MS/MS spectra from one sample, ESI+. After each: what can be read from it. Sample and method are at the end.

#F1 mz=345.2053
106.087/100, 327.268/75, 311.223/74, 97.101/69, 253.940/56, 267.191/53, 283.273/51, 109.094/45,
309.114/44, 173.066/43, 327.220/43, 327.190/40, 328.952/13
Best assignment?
Fragments with one fitting formula: 106.087 C4H12NO2+, 97.101 C7H13+. Observed at 6.0 min.

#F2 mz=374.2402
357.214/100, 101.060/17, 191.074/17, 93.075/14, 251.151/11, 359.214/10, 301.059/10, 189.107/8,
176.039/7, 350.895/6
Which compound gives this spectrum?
Likely formula C15H32O9 ([M+NH4]+, ion C15H36NO9+). Likely class: Glycerolipids. This scan alone may not settle the call. Observed at 2.4 min.
Peak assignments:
- m/z 101.060 C5H9O2+
- m/z 357.214 C15H33O9+ (NH3 lost)
Ranked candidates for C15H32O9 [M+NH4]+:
- 5% OCCOCCOCCOCCOCC(O)COCCOCCO (in silico)
- 5% 1,3-bis[2-[2-(2-hydroxyethoxy)ethoxy]ethoxy]propan-2-ol, OCCOCCOCCOCC(O)COCCOCCOCCO
- 3% OCCOCCOCCOCCOCCOCC(O)COCCO (in silico)
- 87% other

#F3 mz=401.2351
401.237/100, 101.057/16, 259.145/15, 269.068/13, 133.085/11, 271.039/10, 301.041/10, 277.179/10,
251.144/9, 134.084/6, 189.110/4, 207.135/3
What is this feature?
Tentative composition C17H37O10+. This scan alone may not settle the call. Observed at 2.5 min.

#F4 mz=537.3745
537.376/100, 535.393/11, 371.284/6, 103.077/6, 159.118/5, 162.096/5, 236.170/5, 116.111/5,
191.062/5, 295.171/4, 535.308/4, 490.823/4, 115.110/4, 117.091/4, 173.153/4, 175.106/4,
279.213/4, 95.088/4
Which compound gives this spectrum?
Tentative composition C29H54NaO7+. Another ion of the same compound would help confirm this. Observed at 8.1 min.

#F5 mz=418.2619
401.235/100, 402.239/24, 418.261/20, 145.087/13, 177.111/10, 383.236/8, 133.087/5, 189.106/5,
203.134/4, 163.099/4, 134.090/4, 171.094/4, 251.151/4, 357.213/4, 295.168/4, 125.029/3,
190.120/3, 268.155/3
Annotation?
Likely formula C17H36O10 ([M+NH4]+, ion C17H40NO10+). Likely class: Glycerolipids. Observed at 2.5 min.
Peak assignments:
- m/z 133.087 C6H13O3+
- m/z 177.111 C8H17O4+
- m/z 401.235 C17H37O10+ (NH3 lost)
- m/z 418.261 C17H40NO10+ (precursor)
Ranked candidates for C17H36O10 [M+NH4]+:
- 6% OCCOCCOCCOCCOCC(O)COCCOCCOCCO (in silico)
- 5% OCCOCCOCCOCCOCCOCC(O)COCCOCCO (in silico)
- 89% other

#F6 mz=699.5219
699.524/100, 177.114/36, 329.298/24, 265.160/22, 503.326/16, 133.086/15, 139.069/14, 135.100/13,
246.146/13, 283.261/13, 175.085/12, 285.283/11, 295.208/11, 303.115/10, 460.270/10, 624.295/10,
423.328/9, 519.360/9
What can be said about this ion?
Tentative composition C36H75O12+. Another ion of the same compound would help confirm this. Observed at 7.1 min.

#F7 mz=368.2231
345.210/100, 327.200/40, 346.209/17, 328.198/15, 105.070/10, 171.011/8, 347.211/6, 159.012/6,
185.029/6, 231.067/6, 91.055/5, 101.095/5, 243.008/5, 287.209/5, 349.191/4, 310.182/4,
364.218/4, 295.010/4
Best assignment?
Fragments with one fitting formula: 105.070 C8H9+, 91.055 C7H7+. Observed at 6.0 min.

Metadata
Species: Homo sapiens
Acquired on: maXis
Preparation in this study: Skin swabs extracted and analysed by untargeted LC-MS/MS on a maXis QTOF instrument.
Clinical group: psoriasis
Material: skin swab
Project: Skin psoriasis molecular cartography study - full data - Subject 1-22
